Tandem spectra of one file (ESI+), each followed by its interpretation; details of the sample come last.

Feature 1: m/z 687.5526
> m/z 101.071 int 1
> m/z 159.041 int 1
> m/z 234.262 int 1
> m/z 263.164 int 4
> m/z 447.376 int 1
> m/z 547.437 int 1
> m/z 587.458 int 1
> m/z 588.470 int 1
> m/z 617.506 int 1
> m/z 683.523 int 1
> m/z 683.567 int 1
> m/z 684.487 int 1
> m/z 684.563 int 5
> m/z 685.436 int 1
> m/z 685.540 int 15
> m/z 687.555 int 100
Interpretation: Ion formula probably C41H76NaO6+. RT = 14.3 min

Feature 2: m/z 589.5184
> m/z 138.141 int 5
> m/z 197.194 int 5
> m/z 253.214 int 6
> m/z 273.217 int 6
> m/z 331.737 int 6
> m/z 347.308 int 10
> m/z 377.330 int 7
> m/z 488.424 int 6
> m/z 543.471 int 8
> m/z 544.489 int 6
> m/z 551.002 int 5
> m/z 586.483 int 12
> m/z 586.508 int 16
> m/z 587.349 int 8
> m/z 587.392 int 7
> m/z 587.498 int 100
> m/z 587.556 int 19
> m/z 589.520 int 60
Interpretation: Ion formula probably C38H69O4+. A better scan would help confirm this. RT = 14.4 min

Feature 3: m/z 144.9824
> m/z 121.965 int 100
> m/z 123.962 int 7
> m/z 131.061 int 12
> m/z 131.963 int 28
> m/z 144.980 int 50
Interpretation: Likely inorganic or metal-containing ion. RT = 14.4 min

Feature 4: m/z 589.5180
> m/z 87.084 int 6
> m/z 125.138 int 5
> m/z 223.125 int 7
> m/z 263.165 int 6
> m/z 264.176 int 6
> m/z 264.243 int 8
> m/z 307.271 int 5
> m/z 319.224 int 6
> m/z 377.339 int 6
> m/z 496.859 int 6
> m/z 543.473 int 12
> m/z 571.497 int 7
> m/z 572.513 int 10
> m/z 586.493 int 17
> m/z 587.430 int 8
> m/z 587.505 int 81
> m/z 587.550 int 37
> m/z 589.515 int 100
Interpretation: Ion formula probably C38H69O4+. RT = 14.4 min

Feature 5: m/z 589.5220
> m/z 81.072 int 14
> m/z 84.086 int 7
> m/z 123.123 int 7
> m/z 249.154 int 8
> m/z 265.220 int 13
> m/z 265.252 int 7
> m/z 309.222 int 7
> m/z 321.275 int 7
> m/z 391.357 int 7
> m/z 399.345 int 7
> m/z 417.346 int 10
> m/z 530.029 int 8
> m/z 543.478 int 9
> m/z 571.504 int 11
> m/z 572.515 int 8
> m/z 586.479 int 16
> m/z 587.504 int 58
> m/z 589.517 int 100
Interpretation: Ion formula probably C38H69O4+. A better scan would help confirm this. RT = 14.4 min

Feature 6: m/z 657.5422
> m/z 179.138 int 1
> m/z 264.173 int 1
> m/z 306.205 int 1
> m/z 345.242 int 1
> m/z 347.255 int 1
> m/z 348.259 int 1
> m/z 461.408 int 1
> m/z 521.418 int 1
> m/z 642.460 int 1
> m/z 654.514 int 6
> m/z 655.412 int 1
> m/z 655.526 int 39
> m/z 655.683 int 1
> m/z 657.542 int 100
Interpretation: Ion formula probably C40H74NaO5+. A better scan would help confirm this. RT = 14.4 min

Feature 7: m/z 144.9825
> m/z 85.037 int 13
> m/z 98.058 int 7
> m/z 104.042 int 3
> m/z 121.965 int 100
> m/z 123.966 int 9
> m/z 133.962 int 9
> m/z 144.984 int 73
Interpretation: Ion formula probably C5H2N2NaS+. A better scan would help confirm this. Much of the strong signal is not assigned to this ion. RT = 14.4 min

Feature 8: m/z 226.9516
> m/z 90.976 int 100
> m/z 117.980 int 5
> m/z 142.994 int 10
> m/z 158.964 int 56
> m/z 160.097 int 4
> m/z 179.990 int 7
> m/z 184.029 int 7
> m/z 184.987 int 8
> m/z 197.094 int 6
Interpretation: Likely salt cluster ion: C3HO4F3Na3+. RT = 14.5 min

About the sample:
Species: Mus musculus
Instrument: maXis
Study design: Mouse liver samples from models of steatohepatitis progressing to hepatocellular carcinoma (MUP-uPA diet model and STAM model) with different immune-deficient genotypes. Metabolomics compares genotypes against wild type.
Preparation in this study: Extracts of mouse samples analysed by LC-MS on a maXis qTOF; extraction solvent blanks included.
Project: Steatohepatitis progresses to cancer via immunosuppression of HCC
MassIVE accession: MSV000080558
